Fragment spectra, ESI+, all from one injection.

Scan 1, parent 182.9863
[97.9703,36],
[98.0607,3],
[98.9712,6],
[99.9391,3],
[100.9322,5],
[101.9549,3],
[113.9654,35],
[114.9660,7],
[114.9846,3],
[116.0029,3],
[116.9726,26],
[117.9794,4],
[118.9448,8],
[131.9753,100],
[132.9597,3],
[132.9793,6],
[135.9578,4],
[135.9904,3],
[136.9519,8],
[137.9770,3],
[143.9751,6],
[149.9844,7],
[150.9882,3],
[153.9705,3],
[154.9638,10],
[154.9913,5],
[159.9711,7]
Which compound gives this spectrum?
Reads as inorganic or metal-containing ion. Confidence 0.80. RT = 760 s

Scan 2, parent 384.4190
[156.1801,4],
[168.0002,3],
[254.2837,6] <C17H36N+>,
[272.2937,4],
[282.3179,14] <C19H40N+>,
[283.3120,3],
[300.3225,4],
[310.3468,8] <C21H44N+ loss of C4H10O>,
[325.3672,4],
[328.3569,100] <C21H46NO+ loss of C4H8>,
[329.3604,10],
[330.3540,3],
[338.3791,80] <C23H48N+ loss of C2H6O>,
[339.3790,14],
[382.4395,6],
[384.4179,8] <precursor>
Annotation?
Ion formula C25H54NO+; adduct and structure open. A better scan would help confirm this. Confidence 0.91. RT = 722 s

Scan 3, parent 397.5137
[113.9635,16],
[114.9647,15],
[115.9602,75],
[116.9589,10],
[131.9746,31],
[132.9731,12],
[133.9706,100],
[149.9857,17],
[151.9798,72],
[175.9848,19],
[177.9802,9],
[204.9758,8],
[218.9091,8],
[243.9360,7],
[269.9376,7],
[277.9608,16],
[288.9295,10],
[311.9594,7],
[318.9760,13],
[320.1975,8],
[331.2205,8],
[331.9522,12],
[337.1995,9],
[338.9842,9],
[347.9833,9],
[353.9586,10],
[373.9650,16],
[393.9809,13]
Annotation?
Reads as inorganic or metal-containing ion. Confidence 0.80. RT = 772 s

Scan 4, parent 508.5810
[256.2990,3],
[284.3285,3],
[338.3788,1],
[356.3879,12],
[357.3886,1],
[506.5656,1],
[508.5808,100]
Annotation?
Best ion formula, uncertain: C35H74N+. A better scan would help confirm this. RT = 728 s

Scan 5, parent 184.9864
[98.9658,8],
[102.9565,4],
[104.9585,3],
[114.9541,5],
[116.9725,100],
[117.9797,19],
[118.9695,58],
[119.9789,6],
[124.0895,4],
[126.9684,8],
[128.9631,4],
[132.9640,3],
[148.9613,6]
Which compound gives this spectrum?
Reads as inorganic or metal-containing ion. Confidence 0.80. RT = 743 s

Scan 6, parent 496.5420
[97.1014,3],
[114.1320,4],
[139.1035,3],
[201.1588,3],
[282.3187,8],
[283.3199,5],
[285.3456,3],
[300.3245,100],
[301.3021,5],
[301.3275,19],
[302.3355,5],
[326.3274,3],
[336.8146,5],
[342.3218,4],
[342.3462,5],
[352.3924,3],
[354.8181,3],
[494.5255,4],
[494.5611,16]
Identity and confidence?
Best ion formula, uncertain: C33H70NO+. A better scan would help confirm this. RT = 720 s

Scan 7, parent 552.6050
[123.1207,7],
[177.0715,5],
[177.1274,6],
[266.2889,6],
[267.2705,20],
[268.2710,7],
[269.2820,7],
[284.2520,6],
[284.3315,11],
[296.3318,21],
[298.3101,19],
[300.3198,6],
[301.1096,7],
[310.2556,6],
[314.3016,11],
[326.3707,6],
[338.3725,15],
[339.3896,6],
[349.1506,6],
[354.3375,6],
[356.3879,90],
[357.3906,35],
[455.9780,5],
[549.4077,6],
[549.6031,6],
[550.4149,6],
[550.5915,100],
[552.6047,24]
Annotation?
Best ion formula, uncertain: C37H78NO+. RT = 708 s

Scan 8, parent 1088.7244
[127.0430,3],
[146.0951,4],
[158.9630,4],
[208.0945,5],
[211.1464,6] <C9H24O3P+>,
[224.1306,4],
[226.9488,9],
[242.1484,5],
[254.1767,4],
[264.2617,5],
[282.2623,3],
[285.1721,4],
[287.8335,4],
[301.2953,7],
[313.1875,4],
[358.1761,6],
[362.9231,5] <C6H4O16P+>,
[367.1155,4],
[388.7802,5],
[481.2446,4],
[501.2461,4],
[622.2805,4],
[666.6374,100],
[667.6412,57],
[668.6407,15],
[743.4085,4],
[857.4495,4],
[928.6198,4]
What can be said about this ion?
Best ion formula, uncertain: C54H107NO18P+. Confidence 0.65. RT = 742 s.
Possible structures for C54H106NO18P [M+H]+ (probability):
- MIPC t18:0/24:0, CCCCCCCCCCCCCCCCCCCCCCC(O)C(=O)NC(COP(=O)(O)OC1C(O)C(O)C(O)C(O)C1OC1OC(CO)C(O)C(O)C1O)C(O)C(O)CCCCCCCCCCCCCC: 29%
- MIPC t20:0/22:0, CCCCCCCCCCCCCCCCCCCCC(O)C(=O)NC(COP(=O)(O)OC1C(O)C(O)C(O)C(O)C1OC1OC(CO)C(O)C(O)C1O)C(O)C(O)CCCCCCCCCCCCCCCC: 14%
- other: 57%

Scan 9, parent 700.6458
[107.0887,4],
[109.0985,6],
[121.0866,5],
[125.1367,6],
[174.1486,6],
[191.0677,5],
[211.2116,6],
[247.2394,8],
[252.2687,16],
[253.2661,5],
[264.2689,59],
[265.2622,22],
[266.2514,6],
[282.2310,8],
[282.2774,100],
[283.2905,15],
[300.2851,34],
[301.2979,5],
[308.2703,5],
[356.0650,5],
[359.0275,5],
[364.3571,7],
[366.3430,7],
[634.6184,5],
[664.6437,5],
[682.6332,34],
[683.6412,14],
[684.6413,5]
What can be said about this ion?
Ion formula C42H86NO6+; adduct and structure open. A better scan would help confirm this. RT = 691 s

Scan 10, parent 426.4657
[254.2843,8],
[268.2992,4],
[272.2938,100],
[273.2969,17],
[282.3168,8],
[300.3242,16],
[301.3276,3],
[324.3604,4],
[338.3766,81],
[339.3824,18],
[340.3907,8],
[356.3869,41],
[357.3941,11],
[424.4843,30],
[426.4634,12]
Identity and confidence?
Best ion formula, uncertain: C28H60NO+. A better scan would help confirm this. RT = 722 s

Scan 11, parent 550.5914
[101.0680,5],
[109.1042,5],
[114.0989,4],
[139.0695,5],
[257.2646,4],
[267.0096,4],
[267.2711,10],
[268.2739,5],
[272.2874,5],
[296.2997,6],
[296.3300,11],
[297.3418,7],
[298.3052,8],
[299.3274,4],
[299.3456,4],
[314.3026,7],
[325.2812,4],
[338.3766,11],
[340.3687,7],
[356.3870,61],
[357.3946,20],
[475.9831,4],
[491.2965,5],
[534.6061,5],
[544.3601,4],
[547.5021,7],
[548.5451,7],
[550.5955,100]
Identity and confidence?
Best ion formula, uncertain: C37H76NO+. A better scan would help confirm this. RT = 710 s

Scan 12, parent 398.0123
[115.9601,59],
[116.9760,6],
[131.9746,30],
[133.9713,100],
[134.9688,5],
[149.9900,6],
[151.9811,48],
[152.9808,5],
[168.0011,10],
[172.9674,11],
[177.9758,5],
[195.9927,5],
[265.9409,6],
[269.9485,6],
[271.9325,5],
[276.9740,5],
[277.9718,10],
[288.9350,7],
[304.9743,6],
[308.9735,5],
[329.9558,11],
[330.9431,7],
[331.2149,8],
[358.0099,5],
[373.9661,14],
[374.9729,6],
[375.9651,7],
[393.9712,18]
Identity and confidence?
Reads as inorganic or metal-containing ion. Confidence 0.80. RT = 771 s

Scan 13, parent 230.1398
[96.9264,3],
[102.0992,3],
[107.0630,13],
[107.0838,2],
[108.0665,2],
[121.0723,3],
[121.9694,2],
[124.0887,53],
[132.0323,2],
[136.9624,2],
[140.0587,3],
[142.0500,2],
[142.1096,3] <C5H12N5+ loss of C7H4>,
[146.0941,3],
[147.0875,2],
[148.0885,36] <C8H10N3+ loss of C4H6N2>,
[149.0837,27] <C7H9N4+ loss of C5H7N>,
[150.0650,3],
[150.0876,5],
[155.0606,2],
[172.0874,11] <C10H10N3+ loss of C2H6N2>,
[187.1054,3],
[188.1190,3] <C11H14N3+ loss of CH2N2>,
[189.1131,13] <C10H13N4+ loss of C2H3N>,
[189.1944,3],
[190.1063,5],
[192.1119,3],
[230.1394,100] <precursor>
Which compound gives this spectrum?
Best ion formula, uncertain: C12H16N5+. This ion alone may not settle the call. Confidence 0.71. RT = 739 s

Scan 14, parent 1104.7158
[163.0807,3],
[200.9520,3],
[226.9485,15] <C3H2NO9P+•>,
[257.1230,4],
[265.2765,3],
[282.2799,6] <C18H36NO+>,
[296.1064,3],
[300.2868,10],
[319.1152,3],
[336.9301,3],
[420.8845,4],
[664.6228,14] <C42H82NO4+>,
[680.6514,23],
[681.6521,8],
[682.5642,6] <C40H76NO7+>,
[682.6346,100] <C42H84NO5+>,
[683.6409,58],
[684.6384,13],
[685.6528,3]
Annotation?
Best ion formula, uncertain: C54H107NO19P+. A better scan would help confirm this. Confidence 0.73. RT = 739 s.
Possible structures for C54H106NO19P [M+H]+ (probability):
- MIPC-D (C24), CCCCCCCCCCCCCCCCCCCCCC(O)C(O)C(=O)NC(COP(=O)(O)OC1C(O)C(O)C(O)C(O)C1OC1OC(CO)C(O)C(O)C1O)C(O)C(O)CCCCCCCCCCCCCC: 24%
- other: 76%

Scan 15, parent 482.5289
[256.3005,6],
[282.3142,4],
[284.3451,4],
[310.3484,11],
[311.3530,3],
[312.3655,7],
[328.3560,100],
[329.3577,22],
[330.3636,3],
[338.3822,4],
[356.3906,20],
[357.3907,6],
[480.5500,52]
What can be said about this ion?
Ion formula C32H68NO+; adduct and structure open. A better scan would help confirm this. RT = 727 s

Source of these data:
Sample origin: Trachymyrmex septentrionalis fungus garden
MS platform: maXis
Study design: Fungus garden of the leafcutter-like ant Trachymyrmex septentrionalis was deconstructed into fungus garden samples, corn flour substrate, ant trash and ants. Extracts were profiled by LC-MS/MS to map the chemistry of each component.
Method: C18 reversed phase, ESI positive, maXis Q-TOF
Material: fungus garden
Extract: dichloromethane:methanol 2:1
Study: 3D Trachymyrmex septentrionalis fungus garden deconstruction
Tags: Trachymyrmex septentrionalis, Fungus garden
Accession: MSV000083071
